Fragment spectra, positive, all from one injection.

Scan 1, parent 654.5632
95.0849=7(C7H11+) 155.1418=6(C10H19O+) 250.2508=12(C17H32N+) 262.2508=100(C18H32N+) 264.2661=9(C18H34N+) 280.2614=19(C18H34NO+) 383.3125=11(C23H43O4+) 411.3433=6(C25H47O4+) 437.3586=11(C27H49O4+) 465.3903=21(C29H53O4+)
Assignment: Tentative composition C39H76NO6+. Likely class: Glycerolipids. Estimated probability 0.81. Retention 62.0 min.

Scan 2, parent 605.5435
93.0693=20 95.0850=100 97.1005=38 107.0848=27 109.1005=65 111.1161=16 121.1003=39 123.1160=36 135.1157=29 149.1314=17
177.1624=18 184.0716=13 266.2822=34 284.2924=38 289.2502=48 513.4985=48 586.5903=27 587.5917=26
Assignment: Small ions: 149.1314 C11H17+, 135.1157 C10H15+, 123.1160 C9H15+, 121.1003 C9H13+, 111.1161 C8H15+, 109.1005 C8H13+, 107.0848 C8H11+, 97.1005 C7H13+, 95.0850 C7H11+, 93.0693 C7H9+. Formula candidates: C39H73O4+ (80% of fragment height). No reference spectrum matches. Retention 62.0 min.

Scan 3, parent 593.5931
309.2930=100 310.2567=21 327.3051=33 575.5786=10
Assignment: The ion is C38H77N2O2+. A better scan would help confirm this. Retention 62.1 min.

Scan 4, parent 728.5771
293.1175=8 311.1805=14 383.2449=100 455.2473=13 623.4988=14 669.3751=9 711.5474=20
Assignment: The ion is C45H78NO6+. A better scan would help confirm this. Retention 62.1 min.

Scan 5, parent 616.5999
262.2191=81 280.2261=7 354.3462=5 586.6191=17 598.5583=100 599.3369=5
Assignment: The ion is C41H78NO2+. A better scan would help confirm this. Some main peaks are unassigned, so the spectrum may be mixed. Retention 62.7 min.

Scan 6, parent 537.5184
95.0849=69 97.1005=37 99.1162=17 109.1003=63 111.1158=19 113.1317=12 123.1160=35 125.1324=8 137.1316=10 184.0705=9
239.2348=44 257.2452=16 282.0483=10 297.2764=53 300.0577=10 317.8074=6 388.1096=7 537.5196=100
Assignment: Formula candidates: C35H69O3+ (79% of fragment height). If right, neutral C35H68O3, [M+H]+. Assuming C35H69O3+: fragments: 297.2764 C19H37O2+, 257.2452 C16H33O2+, 239.2348 C16H31O+, 137.1316 C10H17+, 125.1324 C9H17+, 123.1160 C9H15+, 113.1317 C8H17+, 111.1158 C8H15+, 109.1003 C8H13+, 99.1162 C7H15+, 97.1005 C7H13+, 95.0849 C7H11+. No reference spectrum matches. Retention 62.7 min.

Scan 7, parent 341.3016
91.0569=5 95.0850=37(C7H11+) 97.1006=16(C7H13+) 103.0747=5(C5H11O2+) 109.1005=22(C8H13+) 111.1161=6(C8H15+) 123.1161=11(C9H15+) 137.1315=4(C10H17+) 285.2768=15(C18H37O2+) 324.9841=87
341.3029=100(C21H41O3+ (precursor))
Assignment: The ion is C21H41O3+. Estimated probability 1.00. Retention 62.7 min.

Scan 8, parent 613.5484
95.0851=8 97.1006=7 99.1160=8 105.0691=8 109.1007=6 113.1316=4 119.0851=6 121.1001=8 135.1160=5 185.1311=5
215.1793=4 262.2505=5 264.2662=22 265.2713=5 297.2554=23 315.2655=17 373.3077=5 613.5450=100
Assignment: Small ions: 135.1160 C10H15+, 121.1001 C9H13+, 119.0851 C9H11+, 113.1316 C8H17+, 109.1007 C8H13+, 105.0691 C8H9+, 99.1160 C7H15+, 97.1006 C7H13+, 95.0851 C7H11+. No formula scored well. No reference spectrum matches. Retention 62.8 min.

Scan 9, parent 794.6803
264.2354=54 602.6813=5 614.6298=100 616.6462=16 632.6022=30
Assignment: C48H92NO7+; most likely C48H93NO8 as [M+H-H2O]+. No structure assigned. Likely class: Sphingolipids. A better scan would help confirm this. Estimated probability 0.92. Retention 62.9 min.

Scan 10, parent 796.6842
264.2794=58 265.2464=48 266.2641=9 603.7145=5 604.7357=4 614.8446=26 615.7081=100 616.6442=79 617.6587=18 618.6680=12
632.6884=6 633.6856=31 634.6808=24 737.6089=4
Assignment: Tentative composition C48H92NO7+. The selected precursor is its M+2 isotope peak. Retention 62.9 min.

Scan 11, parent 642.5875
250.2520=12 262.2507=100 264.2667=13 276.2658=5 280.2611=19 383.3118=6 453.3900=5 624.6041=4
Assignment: Formula candidates: C41H76N3O2+ (66% of fragment height). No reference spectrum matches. Retention 62.9 min.

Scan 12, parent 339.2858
93.0693=4(C7H9+) 95.0849=19(C7H11+) 97.0642=3(C6H9O+) 97.1006=14(C7H13+) 107.0849=6(C8H11+) 109.1004=13(C8H13+) 111.0797=3(C7H11O+) 111.1160=6(C8H15+) 121.1003=16(C9H13+) 123.1160=5(C9H15+)
125.0951=3(C8H13O+) 135.1158=16(C10H15+) 139.1106=4(C9H15O+) 149.1313=8(C11H17+) 163.1468=4(C12H19+) 247.2401=6(C18H31+) 265.2507=7(C18H33O+) 339.2866=100(C21H39O3+ (precursor))
Assignment: C21H39O3+; most likely C21H40O4 as [M+H-H2O]+. No structure assigned. Estimated probability 0.84. Retention 63.0 min.

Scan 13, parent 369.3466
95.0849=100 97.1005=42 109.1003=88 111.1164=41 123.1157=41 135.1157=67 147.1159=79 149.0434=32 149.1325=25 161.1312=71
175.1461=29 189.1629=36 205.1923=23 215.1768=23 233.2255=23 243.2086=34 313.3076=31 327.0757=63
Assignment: Small ions: 161.1312 C12H17+, 147.1159 C11H15+, 135.1157 C10H15+, 123.1157 C9H15+, 111.1164 C8H15+, 109.1003 C8H13+, 97.1005 C7H13+, 95.0849 C7H11+. Formula candidates: C27H45+ (74% of fragment height). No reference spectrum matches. Retention 63.3 min.

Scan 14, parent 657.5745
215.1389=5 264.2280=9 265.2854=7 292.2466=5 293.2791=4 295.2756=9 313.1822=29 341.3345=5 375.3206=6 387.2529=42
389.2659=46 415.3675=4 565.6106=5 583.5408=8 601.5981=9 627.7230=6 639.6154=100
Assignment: Tentative composition C43H77O4+. A better scan would help confirm this. Some main peaks are unassigned, so the spectrum may be mixed. Retention 63.5 min.

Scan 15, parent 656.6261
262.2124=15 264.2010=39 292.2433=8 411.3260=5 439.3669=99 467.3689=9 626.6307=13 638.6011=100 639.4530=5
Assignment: Tentative composition C44H82NO2+. A better scan would help confirm this. Some main peaks are unassigned, so the spectrum may be mixed. Retention 63.6 min.

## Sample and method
Source: Mus musculus
Study design: Lipidomics of mouse lungs during normal postnatal development, comparing post-natal day 7, day 14 and adult animals. Lipid fractions from a modified Folch extraction were analysed by LC-MS/MS.
Sample metadata: method: LC-MS/MS lipidomics, HSS T3 column, Velos Orbitrap, positive mode; strain: C57BL/6J; material: lung
Data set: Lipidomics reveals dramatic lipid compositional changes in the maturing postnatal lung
